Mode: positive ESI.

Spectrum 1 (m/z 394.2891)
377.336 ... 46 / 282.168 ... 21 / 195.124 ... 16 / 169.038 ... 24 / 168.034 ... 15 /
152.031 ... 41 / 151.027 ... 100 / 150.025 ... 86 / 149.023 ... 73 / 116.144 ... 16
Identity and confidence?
Unassigned. Observed at 4.5 min.

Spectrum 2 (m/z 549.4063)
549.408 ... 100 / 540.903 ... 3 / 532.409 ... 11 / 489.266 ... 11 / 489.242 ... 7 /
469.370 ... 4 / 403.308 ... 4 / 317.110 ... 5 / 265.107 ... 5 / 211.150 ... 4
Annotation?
No confident match or formula. Observed at 4.5 min.

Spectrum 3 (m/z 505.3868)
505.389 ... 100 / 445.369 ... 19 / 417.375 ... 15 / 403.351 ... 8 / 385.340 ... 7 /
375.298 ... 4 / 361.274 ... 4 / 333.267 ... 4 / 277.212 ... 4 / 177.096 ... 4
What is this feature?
No confident match or formula. Observed at 4.6 min.

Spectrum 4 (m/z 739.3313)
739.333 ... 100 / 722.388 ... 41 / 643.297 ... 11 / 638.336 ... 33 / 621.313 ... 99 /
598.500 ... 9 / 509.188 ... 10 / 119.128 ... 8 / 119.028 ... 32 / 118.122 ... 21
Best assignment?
Small ions: 119.128 C4H15N4+, 118.122 C6H16NO+. Observed at 4.7 min.

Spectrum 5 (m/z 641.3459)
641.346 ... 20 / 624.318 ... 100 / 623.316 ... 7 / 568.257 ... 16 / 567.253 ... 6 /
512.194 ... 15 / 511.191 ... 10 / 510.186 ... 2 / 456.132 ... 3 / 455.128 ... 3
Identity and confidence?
Tentative formulas, best first: C41H45N4O3+ 0.19. Mass differences fit NH3 to 624.318. Observed at 4.7 min.

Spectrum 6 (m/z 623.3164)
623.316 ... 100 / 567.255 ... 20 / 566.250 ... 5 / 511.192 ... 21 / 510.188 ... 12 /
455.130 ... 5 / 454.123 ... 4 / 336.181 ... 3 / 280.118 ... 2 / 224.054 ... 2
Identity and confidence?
Tentative composition C33H51O7P2+. What was isolated is the M+2 isotope of that ion. Observed at 4.7 min.

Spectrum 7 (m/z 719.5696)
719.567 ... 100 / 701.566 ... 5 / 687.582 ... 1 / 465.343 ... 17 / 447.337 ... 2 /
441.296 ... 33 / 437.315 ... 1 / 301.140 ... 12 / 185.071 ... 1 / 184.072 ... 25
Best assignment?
Tentative formulas, best first: C39H80N2O7P+ 0.43. Observed at 4.9 min.

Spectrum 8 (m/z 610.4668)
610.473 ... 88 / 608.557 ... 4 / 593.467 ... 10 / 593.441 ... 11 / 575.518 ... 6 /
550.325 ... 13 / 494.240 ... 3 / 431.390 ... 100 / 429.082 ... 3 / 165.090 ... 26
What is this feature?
Tentative formulas, best first: C35H64NO7+ 0.81. Top candidate: [M+NH4]+ of C35H60O7. If C35H64NO7+: main product ions: 593.441 C35H61O7+, 431.390 C29H51O2+, 165.090 C10H13O2+. Mass differences fit NH3 to 593.441. Observed at 5.0 min.

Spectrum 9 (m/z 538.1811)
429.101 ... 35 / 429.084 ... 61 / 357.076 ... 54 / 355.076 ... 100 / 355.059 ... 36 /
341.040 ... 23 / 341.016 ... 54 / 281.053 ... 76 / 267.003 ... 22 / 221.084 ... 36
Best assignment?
Likely siloxane background ion. Observed at 5.0 min.

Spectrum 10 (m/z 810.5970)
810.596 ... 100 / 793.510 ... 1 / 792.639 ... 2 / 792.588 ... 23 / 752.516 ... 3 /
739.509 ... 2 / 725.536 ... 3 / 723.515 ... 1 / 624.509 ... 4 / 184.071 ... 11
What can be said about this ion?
C46H85NO8P+; most likely C46H84NO8P as [M+H]+. No structure assigned. Likely class: Glycerophospholipids. Observed at 5.3 min.
Annotated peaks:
- 624.509 C37H71NO4P+
- 725.536 C41H76NO7P+•
- 792.588 C46H83NO7P+ (loss of H2O)
- 810.596 precursor

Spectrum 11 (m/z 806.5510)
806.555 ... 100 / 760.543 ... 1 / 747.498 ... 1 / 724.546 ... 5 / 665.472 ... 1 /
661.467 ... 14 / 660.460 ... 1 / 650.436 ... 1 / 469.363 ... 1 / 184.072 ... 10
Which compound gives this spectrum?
Tentative composition C42H81NO11P+. Observed at 5.4 min.
Annotated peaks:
- 184.072 C5H15NO4P+
- 469.363 C24H54O6P+
- 650.436 C33H65NO9P+
- 660.460 C35H67NO8P+
- 665.472 C35H70O9P+
- 724.546 C38H79NO9P+ (loss of C4H2O2)
- 806.555 precursor

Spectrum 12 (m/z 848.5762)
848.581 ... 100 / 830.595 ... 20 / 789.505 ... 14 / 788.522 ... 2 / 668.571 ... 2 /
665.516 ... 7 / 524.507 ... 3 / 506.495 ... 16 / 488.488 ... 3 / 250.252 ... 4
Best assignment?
Tentative composition C46H84NNaO9P+. Likely class: Glycerophospholipids. Observed at 5.5 min.
Annotated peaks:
- 250.252 C17H32N+
- 788.522 C43H76NNaO8P+ (loss of C3H8O)
- 789.505 C43H75NaO9P+ (loss of C3H9N)
- 848.581 precursor

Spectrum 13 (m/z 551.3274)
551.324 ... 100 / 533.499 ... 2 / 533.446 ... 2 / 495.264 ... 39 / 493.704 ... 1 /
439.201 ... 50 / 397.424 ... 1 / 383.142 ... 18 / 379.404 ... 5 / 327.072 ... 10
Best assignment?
Tentative formulas, best first: C34H48O4P+ 0.29. Mass differences fit C4H8 to 495.264. Observed at 5.6 min.

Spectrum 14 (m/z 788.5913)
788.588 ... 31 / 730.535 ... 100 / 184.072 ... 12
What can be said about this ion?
Tentative composition C42H83N3O8P+. Observed at 5.7 min.
Candidates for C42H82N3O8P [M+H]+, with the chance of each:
- 0.14 CCCCCCCCCCCCCCCC(=O)OCC(COP(=O)([O-])OCC[N+](C)(C)C)OC(=O)CCCCCCCCCCCCC1(CCCC)N=N1
- 0.05 CCCCCCCCCCCCCCCCCC(=O)OCC(COP(=O)([O-])OCC[N+](C)(C)C)OC(=O)CCCCCCCCCCC1(CCCC)N=N1
- 0.03 CCCCCCCCCCCCCCCCCC(=O)OCC(COP(=O)([O-])OCC[N+](C)(C)C)OC(=O)CCCCC1(CCCCCCCCCC)N=N1
- 0.78 other
Annotated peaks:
- 184.072 C7H10N3O3+
- 730.535 C40H77NO8P+ (loss of C2H6N2)
- 788.588 precursor

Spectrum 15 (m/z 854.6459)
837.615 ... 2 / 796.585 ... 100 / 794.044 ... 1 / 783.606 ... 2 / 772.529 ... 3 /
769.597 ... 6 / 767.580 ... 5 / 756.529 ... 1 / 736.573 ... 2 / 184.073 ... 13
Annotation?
Tentative composition C52H88NO8+. This ion alone may not settle the call. Observed at 6.7 min.
Annotated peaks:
- 184.073 C9H12O4+•
- 767.580 C48H79O7+ (loss of C4H9NO)
- 769.597 C48H81O7+ (loss of C4H7NO)
- 796.585 C49H80O8+•

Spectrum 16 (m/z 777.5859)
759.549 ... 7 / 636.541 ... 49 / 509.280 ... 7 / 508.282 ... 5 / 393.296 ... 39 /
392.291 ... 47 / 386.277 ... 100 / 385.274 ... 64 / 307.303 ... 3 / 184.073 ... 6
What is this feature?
Tentative composition C44H82NaO9+. This ion alone may not settle the call. Observed at 7.2 min.
Annotated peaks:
- 385.274 C25H37O3+
- 386.277 C23H39NaO3+•
- 393.296 C22H42NaO4+

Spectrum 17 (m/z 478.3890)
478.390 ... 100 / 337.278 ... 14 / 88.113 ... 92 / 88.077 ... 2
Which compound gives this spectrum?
Tentative composition C29H52NO4+. Likely class: Steroids and steroid derivatives. Observed at 7.3 min.
Annotated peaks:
- 88.113 C5H14N+
- 478.390 precursor

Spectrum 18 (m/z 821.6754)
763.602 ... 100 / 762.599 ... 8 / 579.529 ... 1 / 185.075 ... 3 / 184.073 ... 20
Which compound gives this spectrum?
Tentative composition C45H94N2O8P+. Observed at 7.4 min.

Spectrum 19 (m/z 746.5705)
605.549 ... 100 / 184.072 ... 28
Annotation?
The ion is C41H81NO8P+. Likely class: Glycerophospholipids. Observed at 7.5 min.
Annotated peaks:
- 184.072 C5H15NO4P+
- 605.549 C39H73O4+

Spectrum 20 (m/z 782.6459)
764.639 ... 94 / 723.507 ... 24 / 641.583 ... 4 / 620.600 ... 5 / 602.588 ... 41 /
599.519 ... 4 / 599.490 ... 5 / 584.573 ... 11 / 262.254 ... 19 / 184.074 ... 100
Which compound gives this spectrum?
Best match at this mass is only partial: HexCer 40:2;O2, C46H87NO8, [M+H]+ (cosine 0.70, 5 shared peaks). Mass differences fit H2O to 764.639. Observed at 7.5 min.

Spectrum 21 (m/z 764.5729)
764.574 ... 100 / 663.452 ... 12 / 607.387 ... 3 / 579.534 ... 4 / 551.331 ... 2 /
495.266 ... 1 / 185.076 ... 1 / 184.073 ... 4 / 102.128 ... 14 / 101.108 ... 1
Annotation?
Small ions: 102.128 C6H16N+, 101.108 C5H13N2+. Observed at 7.6 min.

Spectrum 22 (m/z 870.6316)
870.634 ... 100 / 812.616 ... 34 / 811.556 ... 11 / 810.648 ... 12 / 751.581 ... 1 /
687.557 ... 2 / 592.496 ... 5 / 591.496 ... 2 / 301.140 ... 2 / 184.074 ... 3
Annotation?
Tentative composition C50H90NNaO7P+. Observed at 7.9 min.

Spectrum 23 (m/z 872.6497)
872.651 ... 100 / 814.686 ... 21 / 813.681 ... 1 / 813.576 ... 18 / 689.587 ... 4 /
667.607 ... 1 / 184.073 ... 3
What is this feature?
The ion is C50H92NNaO7P+. Likely class: Glycerophospholipids. Observed at 8.0 min.
Annotated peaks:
- 813.576 C47H83NaO7P+ (loss of C3H9N)
- 872.651 precursor

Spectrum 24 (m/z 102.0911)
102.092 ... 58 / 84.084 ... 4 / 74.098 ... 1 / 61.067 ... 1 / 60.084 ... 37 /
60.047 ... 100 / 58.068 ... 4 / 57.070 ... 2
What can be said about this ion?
Tentative composition C5H12NO+. Observed at 8.0 min.

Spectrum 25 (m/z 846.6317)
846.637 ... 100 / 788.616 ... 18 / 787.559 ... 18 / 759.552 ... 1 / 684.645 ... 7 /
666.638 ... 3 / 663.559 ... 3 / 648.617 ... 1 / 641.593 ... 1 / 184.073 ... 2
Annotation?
Tentative composition C48H90NNaO7P+. Likely class: Glycerophospholipids. Observed at 8.0 min.
Annotated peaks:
- 666.638 C42H84NO4+
- 787.559 C45H81NaO7P+ (loss of C3H9N)
- 846.637 precursor

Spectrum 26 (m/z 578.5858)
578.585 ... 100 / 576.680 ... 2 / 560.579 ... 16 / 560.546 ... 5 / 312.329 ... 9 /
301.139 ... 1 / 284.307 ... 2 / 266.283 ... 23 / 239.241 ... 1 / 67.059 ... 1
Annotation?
Tentative composition C38H76NO2+. The call may need more than this one scan. Observed at 8.1 min.
Candidates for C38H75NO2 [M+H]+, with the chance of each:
- 0.24 N-[(E,2S,3R)-3-hydroxyoctadec-4-en-2-yl]icosanamide, CCCCCCCCCCCCCC=CC(O)C(C)NC(=O)CCCCCCCCCCCCCCCCCCC
- 0.03 N-[(E,2R)-1-hydroxyoctadec-4-en-2-yl]icosanamide, CCCCCCCCCCCCCC=CCC(CO)NC(=O)CCCCCCCCCCCCCCCCCCC
- 0.73 other
Annotated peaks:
- 266.283 C18H36N+
- 560.579 C38H74NO+ (loss of H2O)
- 578.585 precursor

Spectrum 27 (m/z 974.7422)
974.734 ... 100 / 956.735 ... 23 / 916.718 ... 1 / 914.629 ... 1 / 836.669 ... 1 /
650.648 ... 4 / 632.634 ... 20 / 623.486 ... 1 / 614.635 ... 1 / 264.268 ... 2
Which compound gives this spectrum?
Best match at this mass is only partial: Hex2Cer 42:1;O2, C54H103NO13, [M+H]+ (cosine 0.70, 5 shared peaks). Mass differences fit H2O to 956.735. Observed at 8.2 min.

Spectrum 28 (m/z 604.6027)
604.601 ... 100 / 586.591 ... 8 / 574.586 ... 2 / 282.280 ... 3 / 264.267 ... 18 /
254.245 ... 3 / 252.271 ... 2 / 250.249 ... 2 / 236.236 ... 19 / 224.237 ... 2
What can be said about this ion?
The ion is C40H78NO2+. Likely class: Sphingolipids. This scan alone may not settle the call. Observed at 8.5 min.
Annotated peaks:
- 224.237 C15H30N+
- 236.236 C16H30N+
- 282.280 C18H36NO+
- 586.591 C40H76NO+ (loss of H2O)
- 604.601 precursor

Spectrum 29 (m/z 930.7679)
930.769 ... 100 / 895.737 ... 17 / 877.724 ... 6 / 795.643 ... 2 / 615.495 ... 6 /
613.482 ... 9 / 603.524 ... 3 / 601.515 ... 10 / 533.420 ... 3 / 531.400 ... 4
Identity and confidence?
C57H104NO8+; most likely C57H100O8 as [M+NH4]+. No structure assigned. Likely class: Glycerolipids. Observed at 8.6 min.
Annotated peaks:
- 533.420 C33H57O5+
- 601.515 C39H69O4+
- 603.524 C38H69NO4+•
- 613.482 C39H65O5+
- 615.495 C39H67O5+
- 877.724 C57H97O6+ (loss of 2 H2O + NH3)
- 895.737 C57H99O7+ (loss of H2O + NH3)
- 930.769 precursor

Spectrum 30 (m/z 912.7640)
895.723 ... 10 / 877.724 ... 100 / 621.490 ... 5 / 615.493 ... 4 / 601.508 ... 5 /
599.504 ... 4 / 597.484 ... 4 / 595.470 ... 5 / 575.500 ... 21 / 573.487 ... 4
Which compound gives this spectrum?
Tentative composition C57H102NO7+. Observed at 9.0 min.
Annotated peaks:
- 575.500 C37H67O4+
- 595.470 C39H63O4+
- 597.484 C39H65O4+
- 877.724 C57H97O6+ (loss of H2O + NH3)

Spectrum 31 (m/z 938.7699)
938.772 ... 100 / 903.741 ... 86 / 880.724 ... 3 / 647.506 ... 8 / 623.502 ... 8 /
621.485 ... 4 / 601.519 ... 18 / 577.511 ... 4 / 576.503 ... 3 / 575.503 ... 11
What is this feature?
Tentative composition C59H102NO7+. What was isolated is the M+2 isotope of that ion. Observed at 9.1 min.

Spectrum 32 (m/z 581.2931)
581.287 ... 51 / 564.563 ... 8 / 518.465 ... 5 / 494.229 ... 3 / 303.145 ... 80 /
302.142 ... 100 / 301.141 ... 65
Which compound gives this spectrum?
Tentative formulas, best first: C23H50O14P+ 0.08. Observed at 9.1 min.

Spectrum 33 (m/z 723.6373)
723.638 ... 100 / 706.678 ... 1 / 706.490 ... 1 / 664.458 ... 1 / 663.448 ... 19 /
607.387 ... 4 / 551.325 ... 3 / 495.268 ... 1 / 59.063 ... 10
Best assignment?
Tentative composition C47H83N2O3+. This ion alone may not settle the call. Observed at 9.2 min.

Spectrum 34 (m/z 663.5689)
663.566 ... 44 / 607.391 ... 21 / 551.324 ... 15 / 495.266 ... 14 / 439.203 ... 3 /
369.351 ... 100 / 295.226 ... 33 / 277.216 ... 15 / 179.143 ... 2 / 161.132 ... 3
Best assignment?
C45H75O3+; most likely C45H74O3 as [M+H]+. No structure assigned. Likely class: Steroids and steroid derivatives. Observed at 9.4 min.
Candidates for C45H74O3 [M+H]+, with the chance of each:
- 0.14 CCCCCc1oc(CCCCCCC(=O)OC2CCC3(C)C(=CCC4C3CCC3(C)C(C(C)CCCC(C)C)CCC43)C2)c(C)c1C
- 0.86 other
Annotated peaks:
- 277.216 C18H29O2+
- 295.226 C18H31O3+
- 369.351 C27H45+
- 663.566 precursor

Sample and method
Run type: pooled QC
Method: positive mode
Study: Metabolomics Workbench ST000753 - GNPS - Comparison of the metabolome and lipidome of wild type and mdx/mTR mice
